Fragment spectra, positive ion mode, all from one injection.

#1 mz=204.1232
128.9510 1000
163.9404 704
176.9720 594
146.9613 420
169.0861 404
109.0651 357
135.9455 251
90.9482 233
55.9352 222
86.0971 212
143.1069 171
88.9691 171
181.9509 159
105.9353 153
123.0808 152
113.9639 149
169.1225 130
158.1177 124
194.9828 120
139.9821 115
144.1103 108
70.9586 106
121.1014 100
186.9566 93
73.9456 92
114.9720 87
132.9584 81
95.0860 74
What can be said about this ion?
Tentative composition C9H18NO4+. Some main peaks are unassigned, so the spectrum may be mixed. tR 2.6 min.

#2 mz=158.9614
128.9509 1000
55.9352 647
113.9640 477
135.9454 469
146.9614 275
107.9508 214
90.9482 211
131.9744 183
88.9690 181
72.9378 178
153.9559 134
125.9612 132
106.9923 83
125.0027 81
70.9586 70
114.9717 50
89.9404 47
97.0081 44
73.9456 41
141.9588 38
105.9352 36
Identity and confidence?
Reads as inorganic or metal-containing ion. Estimated probability 0.80. tR 2.7 min.

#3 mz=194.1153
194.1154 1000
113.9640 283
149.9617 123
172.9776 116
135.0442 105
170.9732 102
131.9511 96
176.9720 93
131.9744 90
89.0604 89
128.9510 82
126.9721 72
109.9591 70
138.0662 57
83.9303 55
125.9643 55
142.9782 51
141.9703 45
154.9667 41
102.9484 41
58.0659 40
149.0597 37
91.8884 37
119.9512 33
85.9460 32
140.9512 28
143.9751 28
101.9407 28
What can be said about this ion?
Reads as inorganic or metal-containing ion. A better scan would help confirm this. Estimated probability 0.78. tR 2.7 min.

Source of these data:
Organism: Homo sapiens
Acquired on: Q Exactive
Study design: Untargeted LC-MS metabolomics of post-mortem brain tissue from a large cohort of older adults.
This injection: material: brain tissue
Project: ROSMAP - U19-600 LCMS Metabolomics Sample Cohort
